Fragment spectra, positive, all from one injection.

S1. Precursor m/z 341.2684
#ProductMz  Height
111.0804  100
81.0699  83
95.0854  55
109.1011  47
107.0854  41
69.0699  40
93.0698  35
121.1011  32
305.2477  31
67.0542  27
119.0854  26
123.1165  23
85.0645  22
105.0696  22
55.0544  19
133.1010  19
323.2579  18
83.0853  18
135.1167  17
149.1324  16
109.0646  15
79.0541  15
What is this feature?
Neutral losses: H2O to 323.2579, 2 H2O to 305.2477. Assigned ions: 111.0804 C7H11O+, 81.0699 C6H9+. C20H37O4+; most likely C20H36O4 as [M+H]+. No structure assigned. Eluted at 5.7 min.

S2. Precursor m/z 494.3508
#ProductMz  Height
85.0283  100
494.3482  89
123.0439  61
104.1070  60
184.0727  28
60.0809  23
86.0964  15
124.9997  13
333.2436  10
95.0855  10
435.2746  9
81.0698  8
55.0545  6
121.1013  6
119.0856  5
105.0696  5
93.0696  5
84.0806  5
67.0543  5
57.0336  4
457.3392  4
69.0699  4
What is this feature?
Fragments with one fitting formula: 123.0439 C7H7O2+, 104.1070 C5H14NO+, 86.0964 C5H12N+, 85.0283 C4H5O2+, 60.0809 C3H10N+. No confident formula. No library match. Eluted at 6.0 min.

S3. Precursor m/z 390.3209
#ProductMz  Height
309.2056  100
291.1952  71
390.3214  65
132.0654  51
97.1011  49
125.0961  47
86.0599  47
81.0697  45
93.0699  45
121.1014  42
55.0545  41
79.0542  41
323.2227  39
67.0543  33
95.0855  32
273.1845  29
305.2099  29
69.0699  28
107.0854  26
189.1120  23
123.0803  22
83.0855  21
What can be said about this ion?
C21H44NO5+; most likely C21H43NO5 as [M+H]+. No structure assigned. A better scan would help confirm this. Eluted at 7.0 min.

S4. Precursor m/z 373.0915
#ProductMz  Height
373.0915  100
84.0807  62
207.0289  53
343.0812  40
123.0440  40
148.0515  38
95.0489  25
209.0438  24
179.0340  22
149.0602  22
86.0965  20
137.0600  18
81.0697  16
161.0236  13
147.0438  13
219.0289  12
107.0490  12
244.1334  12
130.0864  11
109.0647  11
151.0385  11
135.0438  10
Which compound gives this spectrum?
Neutral losses: CH2O to 343.0812. Fragments with one fitting formula: 137.0600 C8H9O2+, 123.0440 C7H7O2+, 95.0489 C6H7O+, 86.0965 C5H12N+, 84.0807 C5H10N+. No confident formula. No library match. Eluted at 4.5 min.

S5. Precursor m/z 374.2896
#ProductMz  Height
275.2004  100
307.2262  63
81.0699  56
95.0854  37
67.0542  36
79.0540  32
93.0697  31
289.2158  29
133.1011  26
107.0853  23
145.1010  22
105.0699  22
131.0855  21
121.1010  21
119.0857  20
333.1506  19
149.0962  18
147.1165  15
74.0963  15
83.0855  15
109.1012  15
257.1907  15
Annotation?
Fragments: 307.2262 C19H31O3+, 275.2004 C18H27O2+, 95.0854 C7H11+, 81.0699 C6H9+. C20H40NO5+; most likely C20H36O5 as [M+NH4]+. No structure assigned. Eluted at 7.3 min.

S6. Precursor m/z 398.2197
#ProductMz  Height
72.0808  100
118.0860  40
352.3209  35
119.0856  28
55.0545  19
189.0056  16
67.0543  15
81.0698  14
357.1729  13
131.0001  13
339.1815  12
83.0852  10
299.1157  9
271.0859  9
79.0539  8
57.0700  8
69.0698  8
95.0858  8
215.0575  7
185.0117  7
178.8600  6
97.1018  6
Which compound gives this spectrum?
Fragments with one fitting formula: 119.0856 C9H11+, 118.0860 C5H12NO2+, 72.0808 C4H10N+, 67.0543 C5H7+, 55.0545 C4H7+. No confident formula. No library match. Eluted at 7.8 min.

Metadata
Sample origin: Mus musculus
Mass spectrometer: Q Exactive
Extract: 70% methanol
Material: feces
Genotype: heterozygous Baat knockout
Dataset: BAAT knockout mouse metabolome
